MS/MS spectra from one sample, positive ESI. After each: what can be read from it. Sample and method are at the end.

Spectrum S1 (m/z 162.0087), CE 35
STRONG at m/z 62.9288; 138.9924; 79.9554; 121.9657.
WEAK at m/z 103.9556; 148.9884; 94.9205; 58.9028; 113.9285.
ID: Likely inorganic or metal-containing ion. RT = 9.2 min

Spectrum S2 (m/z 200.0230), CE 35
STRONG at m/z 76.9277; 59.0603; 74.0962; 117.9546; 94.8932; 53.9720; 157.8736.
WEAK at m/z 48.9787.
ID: Likely inorganic or metal-containing ion. RT = 9.2 min

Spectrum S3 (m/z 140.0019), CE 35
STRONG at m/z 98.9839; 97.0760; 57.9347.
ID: Likely inorganic or metal-containing ion. This scan alone may not settle the call. RT = 9.2 min

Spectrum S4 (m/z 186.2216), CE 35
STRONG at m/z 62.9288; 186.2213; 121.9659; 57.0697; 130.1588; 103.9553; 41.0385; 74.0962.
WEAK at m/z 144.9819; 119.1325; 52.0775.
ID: Ion formula C12H28N+; adduct and structure open. RT = 9.2 min

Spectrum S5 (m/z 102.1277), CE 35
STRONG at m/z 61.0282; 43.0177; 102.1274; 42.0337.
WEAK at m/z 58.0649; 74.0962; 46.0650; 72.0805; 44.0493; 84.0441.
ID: Ion formula C6H16N+; adduct and structure open. Much of the strong signal is not assigned to this ion. RT = 9.2 min

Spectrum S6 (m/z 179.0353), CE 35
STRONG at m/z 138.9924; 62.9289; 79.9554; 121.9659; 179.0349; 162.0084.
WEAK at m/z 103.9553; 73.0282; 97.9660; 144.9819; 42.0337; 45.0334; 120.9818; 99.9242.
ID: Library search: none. No formula scored well. Losses from the precursor: NH3 to 162.0084. By mass alone: 73.0282 C3H5O2+. RT = 9.2 min

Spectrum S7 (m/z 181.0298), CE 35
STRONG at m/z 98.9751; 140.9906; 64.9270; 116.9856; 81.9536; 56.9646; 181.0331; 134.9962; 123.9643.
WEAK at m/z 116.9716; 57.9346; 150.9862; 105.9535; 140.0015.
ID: Likely inorganic or metal-containing ion. RT = 9.2 min

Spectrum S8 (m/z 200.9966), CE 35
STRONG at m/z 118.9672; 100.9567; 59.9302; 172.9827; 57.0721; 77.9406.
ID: Likely inorganic or metal-containing ion. RT = 9.2 min

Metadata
Sample origin: Homo sapiens
Instrument: Thermo Orbitrap Fusion Lumos Tribrid
Run details: method: HILIC positive mode; treatment: untreated control; health: leukemia, short-term responder to CD19 CAR T therapy; material: CAR-T cells; outcome: Short term responders
Study: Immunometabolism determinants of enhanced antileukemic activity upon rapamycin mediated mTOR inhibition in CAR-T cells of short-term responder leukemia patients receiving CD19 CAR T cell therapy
